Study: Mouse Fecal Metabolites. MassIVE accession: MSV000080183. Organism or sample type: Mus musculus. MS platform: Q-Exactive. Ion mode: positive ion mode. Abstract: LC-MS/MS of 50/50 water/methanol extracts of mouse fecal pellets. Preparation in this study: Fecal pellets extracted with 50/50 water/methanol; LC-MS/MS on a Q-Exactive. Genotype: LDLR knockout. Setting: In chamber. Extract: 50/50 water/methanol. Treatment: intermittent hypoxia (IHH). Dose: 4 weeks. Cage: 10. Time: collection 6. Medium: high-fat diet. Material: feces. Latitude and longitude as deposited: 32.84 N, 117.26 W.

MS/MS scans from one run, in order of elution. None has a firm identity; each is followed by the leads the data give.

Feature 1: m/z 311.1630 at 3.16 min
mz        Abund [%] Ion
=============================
81.0700   6         C6H9+
93.0699   5         C7H9+
95.0856   7         C7H11+
105.0700  6         C8H9+
107.0857  8         C8H11+
109.0648  6         C7H9O+
119.0857  8         C9H11+ (C11H12O3 lost)
131.0857  8         C10H11+ (C10H12O3 lost)
145.0649  13        C10H9O+ (C10H14O2 lost)
145.1012  14        C11H13+ (C9H10O3 lost)
147.0805  15        C10H11O+ (C10H12O2 lost)
157.1011  8         C12H13+ (C8H10O3 lost)
159.1190  7
173.0961  7         C12H13O+ (C8H10O2 lost)
185.0963  6         C13H13O+ (C7H10O2 lost)
195.1170  15        C15H15+ (C5H8O3 lost)
197.1328  6         C15H17+ (C5H6O3 lost)
211.1114  7         C15H15O+ (C5H8O2 lost)
223.1482  13        C17H19+ (C3H4O3 lost)
225.1275  6         C16H17O+ (C4H6O2 lost)
237.1635  12        C18H21+ (C2H2O3 lost)
247.1486  9         C19H19+ (CH2O2 + H2O lost)
250.1348  16
265.1583  16        C19H21O+ (CH2O2 lost)
267.1738  29        C19H23O+ (CO2 lost)
268.1451  11
295.1729  6
311.1632  100       C20H23O3+ precursor
Annotation: Tentative composition C20H23O3+. A better scan would help confirm this. Confidence 0.63.

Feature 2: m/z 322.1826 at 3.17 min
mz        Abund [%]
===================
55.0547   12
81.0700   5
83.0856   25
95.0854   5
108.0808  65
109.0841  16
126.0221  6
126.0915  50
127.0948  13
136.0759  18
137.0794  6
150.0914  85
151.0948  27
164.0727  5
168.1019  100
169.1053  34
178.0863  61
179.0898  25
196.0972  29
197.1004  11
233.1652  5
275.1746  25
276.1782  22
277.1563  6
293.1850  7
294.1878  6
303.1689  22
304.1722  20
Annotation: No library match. Ranked ion formulas (unconfirmed): C14H28NO7+ (score 0.55, explains 67%); C18H28NO2S+ (score 0.36, explains 72%). The first would be C14H27NO7 as [M+H]+. Under C14H28NO7+: assigned ions: 276.1782 C13H26NO5+, 168.1019 C9H14NO2+, 150.0914 C9H12NO+, 136.0759 C8H10NO+, 126.0915 C7H12NO+, 108.0808 C7H10N+, 95.0854 C7H11+, 83.0856 C6H11+, 81.0700 C6H9+, 55.0547 C4H7+. Mass differences fit H2O to 304.1722, CH2O2 to 276.1782.

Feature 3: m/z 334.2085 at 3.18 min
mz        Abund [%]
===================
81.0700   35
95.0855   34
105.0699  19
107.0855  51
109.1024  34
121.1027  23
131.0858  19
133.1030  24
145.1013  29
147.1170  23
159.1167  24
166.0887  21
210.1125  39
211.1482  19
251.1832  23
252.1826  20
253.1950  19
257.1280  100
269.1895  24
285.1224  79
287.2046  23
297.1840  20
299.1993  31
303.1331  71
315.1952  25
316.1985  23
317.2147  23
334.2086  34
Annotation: Composition C20H29O4+; not identified further. The selected precursor is its M+1 isotope peak.

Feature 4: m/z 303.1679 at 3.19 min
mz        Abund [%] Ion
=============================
81.0700   3
95.0855   4         C7H11+
107.0856  2
109.1010  3
119.0856  2
121.1014  2
124.0758  21        C7H10NO+ (C10H13NO2 lost)
126.0219  8
126.0914  3
133.1011  2
138.0914  4
150.0909  3
161.1325  2
178.0860  2
180.1019  100       C10H14NO2+ (C7H9NO lost)
181.1054  11
229.1338  7         C14H17N2O+ (C3H6O2 lost)
243.1132  2
257.1279  36        C15H17N2O2+ (C2H6O lost)
258.1324  6
285.1222  10
287.0815  3
287.1982  2
303.1664  3
Annotation: Tentative composition C17H23N2O3+. A better scan would help confirm this. Confidence 0.62.

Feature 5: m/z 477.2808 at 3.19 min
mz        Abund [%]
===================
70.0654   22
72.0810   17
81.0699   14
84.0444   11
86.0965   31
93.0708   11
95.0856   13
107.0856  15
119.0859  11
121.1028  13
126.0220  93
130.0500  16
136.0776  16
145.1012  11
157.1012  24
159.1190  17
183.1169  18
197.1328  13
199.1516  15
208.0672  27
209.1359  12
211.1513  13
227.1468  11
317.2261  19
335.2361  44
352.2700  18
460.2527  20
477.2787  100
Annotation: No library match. Ranked ion formulas (unconfirmed): C23H45N2O4S2+ (score 0.31, explains 96%); C26H41N2O4S+ (score 0.10, explains 96%). Mass differences fit NH3 to 460.2527. By mass alone: 157.1012 C12H13+, 145.1012 C11H13+, 130.0500 C5H8NO3+, 119.0859 C9H11+, 107.0856 C8H11+, 95.0856 C7H11+, 93.0708 C7H9+, 86.0965 C5H12N+, 84.0444 C4H6NO+, 81.0699 C6H9+, 72.0810 C4H10N+, 70.0654 C4H8N+.

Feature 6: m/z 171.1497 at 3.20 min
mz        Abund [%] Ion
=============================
55.0551   11        C4H7+ (C5H12N2O lost)
67.0549   4         C5H7+ (C4H12N2O lost)
69.0708   7         C5H9+ (C4H10N2O lost)
71.0497   3
72.0446   62        C3H6NO+ (C6H13N lost)
83.0500   2
83.0857   19        C6H11+ (C3H8N2O lost)
86.0970   2
89.0709   94        C3H9N2O+ (C6H10 lost)
93.0707   5         C7H9+ (C2H10N2O lost)
97.1017   3
109.1023  5         C8H13+ (CH6N2O lost)
122.0195  8
126.0927  2
130.9672  2
131.0871  3
132.0045  2
148.9772  8
150.0141  17
156.0947  2
171.1491  100       C9H19N2O+ precursor
Annotation: Tentatively 3-Cyclohexyl-1,1-dimethylurea, CN(C)C(=O)NC1CCCCC1 (C9H18N2O, [M+H]+). Confidence 0.62.
Candidates for C9H18N2O [M+H]+, with the chance of each: 3-Cyclohexyl-1,1-dimethylurea, CN(C)C(=O)NC1CCCCC1, p=0.62 | other, p=0.38

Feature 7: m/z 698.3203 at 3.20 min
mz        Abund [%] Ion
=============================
122.0966  4
132.0809  4         C9H10N+
180.1019  19        C10H14NO2+
225.1385  12
255.1481  3
257.1644  5         C16H21N2O+
271.1434  8
283.1432  24
284.1499  13
285.1580  7
287.1052  3
299.1379  4
301.1535  23
302.1574  5
303.1688  8
325.1538  15
326.1581  4
378.1481  4
390.1481  5
408.1583  12
410.1741  4
450.1693  100
451.1732  34
452.1686  5         C25H26NO7+
573.2368  15
574.2423  11
575.2473  4
698.3210  19        C35H48N5O8S+ precursor
Annotation: Ion C35H48N5O8S+, likely [M+H]+ of C35H47N5O8S; structure open. Likely class: Tetrapyrroles and derivatives. Confidence 0.85.

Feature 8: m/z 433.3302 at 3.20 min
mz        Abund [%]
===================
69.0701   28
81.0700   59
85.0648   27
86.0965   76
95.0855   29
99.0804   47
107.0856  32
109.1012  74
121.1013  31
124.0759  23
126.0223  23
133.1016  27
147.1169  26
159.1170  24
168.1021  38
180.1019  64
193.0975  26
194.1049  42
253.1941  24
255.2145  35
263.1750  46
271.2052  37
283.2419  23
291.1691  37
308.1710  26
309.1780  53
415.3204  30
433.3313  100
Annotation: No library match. Ranked ion formulas (unconfirmed): C22H45N2O6+ (score 0.41, explains 90%). Mass differences fit H2O to 415.3204. By mass alone: 159.1170 C12H15+, 147.1169 C11H15+, 133.1016 C10H13+, 121.1013 C9H13+, 109.1012 C8H13+, 107.0856 C8H11+, 95.0855 C7H11+, 86.0965 C5H12N+, 81.0700 C6H9+, 69.0701 C5H9+.

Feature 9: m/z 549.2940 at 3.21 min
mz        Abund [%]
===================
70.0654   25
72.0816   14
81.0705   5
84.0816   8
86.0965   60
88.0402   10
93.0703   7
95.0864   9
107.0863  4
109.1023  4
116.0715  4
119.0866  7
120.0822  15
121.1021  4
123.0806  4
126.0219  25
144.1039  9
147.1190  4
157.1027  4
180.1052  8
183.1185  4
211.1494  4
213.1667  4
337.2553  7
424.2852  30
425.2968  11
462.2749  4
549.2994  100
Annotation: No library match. No confident formula. By mass alone: 121.1021 C9H13+, 119.0866 C9H11+, 116.0715 C5H10NO2+, 109.1023 C8H13+, 107.0863 C8H11+, 95.0864 C7H11+, 93.0703 C7H9+, 88.0402 C3H6NO2+, 86.0965 C5H12N+, 84.0816 C5H10N+, 81.0705 C6H9+, 72.0816 C4H10N+, 70.0654 C4H8N+.

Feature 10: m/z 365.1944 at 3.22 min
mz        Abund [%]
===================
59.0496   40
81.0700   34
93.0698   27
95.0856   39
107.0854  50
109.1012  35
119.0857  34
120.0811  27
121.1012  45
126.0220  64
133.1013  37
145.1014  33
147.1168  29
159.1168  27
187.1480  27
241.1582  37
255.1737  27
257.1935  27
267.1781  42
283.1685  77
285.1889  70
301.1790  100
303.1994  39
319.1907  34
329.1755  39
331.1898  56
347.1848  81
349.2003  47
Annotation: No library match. No confident formula. Mass differences fit H2O to 347.1848, 2 H2O to 329.1755, CH2O2 to 319.1907, CH2O2 + H2O to 301.1790. By mass alone: 159.1168 C12H15+, 147.1168 C11H15+, 145.1014 C11H13+, 133.1013 C10H13+, 121.1012 C9H13+, 120.0811 C8H10N+, 119.0857 C9H11+, 109.1012 C8H13+, 107.0854 C8H11+, 95.0856 C7H11+, 93.0698 C7H9+, 81.0700 C6H9+, 59.0496 C3H7O+.

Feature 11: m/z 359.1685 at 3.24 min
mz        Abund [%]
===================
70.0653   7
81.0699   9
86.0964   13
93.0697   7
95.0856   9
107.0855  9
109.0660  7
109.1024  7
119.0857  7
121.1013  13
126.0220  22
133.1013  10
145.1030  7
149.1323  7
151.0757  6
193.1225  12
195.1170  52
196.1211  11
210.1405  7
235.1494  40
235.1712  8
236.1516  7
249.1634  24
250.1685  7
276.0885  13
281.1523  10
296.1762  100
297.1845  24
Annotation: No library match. No confident formula. By mass alone: 133.1013 C10H13+, 121.1013 C9H13+, 119.0857 C9H11+, 109.1024 C8H13+, 109.0660 C7H9O+, 107.0855 C8H11+, 95.0856 C7H11+, 86.0964 C5H12N+, 81.0699 C6H9+, 70.0653 C4H8N+.

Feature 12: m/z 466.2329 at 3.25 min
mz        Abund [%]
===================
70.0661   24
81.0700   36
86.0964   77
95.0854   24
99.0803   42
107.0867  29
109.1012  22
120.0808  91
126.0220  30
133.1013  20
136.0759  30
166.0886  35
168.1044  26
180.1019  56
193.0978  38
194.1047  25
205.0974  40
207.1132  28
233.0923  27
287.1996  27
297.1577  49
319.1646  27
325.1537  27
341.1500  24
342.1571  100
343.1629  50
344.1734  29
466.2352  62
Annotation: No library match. Ranked ion formulas (unconfirmed): C26H32N3O5+ (score 0.31, explains 95%). By mass alone: 133.1013 C10H13+, 120.0808 C8H10N+, 109.1012 C8H13+, 107.0867 C8H11+, 95.0854 C7H11+, 86.0964 C5H12N+, 81.0700 C6H9+, 70.0661 C4H8N+.

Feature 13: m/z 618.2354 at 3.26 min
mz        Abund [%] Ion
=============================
70.0654   6         C4H8N+
72.0810   3
86.0965   7         C5H12N+
120.0811  2
148.0039  100
149.0090  2
319.2478  2
337.2519  4
359.2343  4
377.2527  3
395.2556  25
396.2592  8
413.2744  2
484.2486  16
485.2516  6
502.2602  15
503.2627  5
520.2705  25        C26H43NNaO6S+ (H2O4S lost)
521.2722  8
522.2664  3
538.2828  4         C26H45NNaO7S+ (SO3 lost)
Annotation: Tentatively 3-Sulfocholyltaurine, CC(CCC(=O)NCCS(=O)(=O)O)C1CCC2C3C(O)CC4CC(OS(=O)(=O)O)CCC4(C)C3CC(O)C12C or a related isomer (C26H45NO10S2, [M+Na]+). Confidence 0.52.
Candidates for C26H45NO10S2 [M+Na]+, with the chance of each: 3-Sulfocholyltaurine, CC(CCC(=O)NCCS(=O)(=O)O)C1CCC2C3C(O)CC4CC(OS(=O)(=O)O)CCC4(C)C3CC(O)C12C, p=0.14 | CC(CCC(=O)NCCS(=O)(=O)O)C1CCC2C3C(OS(=O)(=O)O)CC4CC(O)CCC4(C)C3CC(O)C12C, p=0.09 | CC(CCC(=O)NCCS(=O)(=O)O)C1CCC2C3C(OS(=O)(=O)O)C(O)C4CC(O)CCC4(C)C3CCC12C, p=0.07 | other, p=0.70

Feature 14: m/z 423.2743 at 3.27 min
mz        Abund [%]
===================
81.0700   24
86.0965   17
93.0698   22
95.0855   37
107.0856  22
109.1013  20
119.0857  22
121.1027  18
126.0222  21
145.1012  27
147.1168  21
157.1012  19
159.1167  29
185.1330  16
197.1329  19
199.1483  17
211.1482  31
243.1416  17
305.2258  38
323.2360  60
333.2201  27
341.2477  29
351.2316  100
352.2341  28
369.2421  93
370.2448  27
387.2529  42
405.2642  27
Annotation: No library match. Ranked ion formulas (unconfirmed): C25H35N4O2+ (score 0.18, explains 91%). Mass differences fit H2O to 405.2642, 2 H2O to 387.2529, 3 H2O to 369.2421. By mass alone: 159.1167 C12H15+, 157.1012 C12H13+, 147.1168 C11H15+, 145.1012 C11H13+, 119.0857 C9H11+, 109.1013 C8H13+, 107.0856 C8H11+, 95.0855 C7H11+, 93.0698 C7H9+, 86.0965 C5H12N+, 81.0700 C6H9+.

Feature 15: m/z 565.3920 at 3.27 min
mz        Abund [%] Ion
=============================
67.0548   3         C5H7+
70.0654   29        C4H8N+
72.0816   8         C4H10N+
81.0707   7         C6H9+
84.0808   42        C5H10N+
86.0964   29        C5H12N+
98.0964   31        C6H12N+
107.0865  3         C8H11+
110.0721  3         C5H8N3+
116.0720  14        C5H10NO2+
119.0868  3         C9H11+
120.0820  8         C8H10N+
126.0218  17
128.0708  15        C6H10NO2+
136.0771  3         C8H10NO+
142.0863  36        C7H12NO2+
145.1029  3
158.0945  14
159.1151  36
175.1190  12        C6H15N4O2+
180.1043  6
187.1470  3         C14H19+
208.0657  3
337.2578  8
462.2664  14
500.2257  7
536.2452  8
565.3940  100       C30H53N4O6+ precursor
Annotation: Likely Arg-CA, CC(CCC(=O)NC(CCCNC(=N)N)C(=O)O)C1CCC2C3C(O)CC4CC(O)CCC4(C)C3CC(O)C12C or a close isomer (C30H52N4O6, [M+H]+). A better scan would help confirm this. Confidence 0.85.
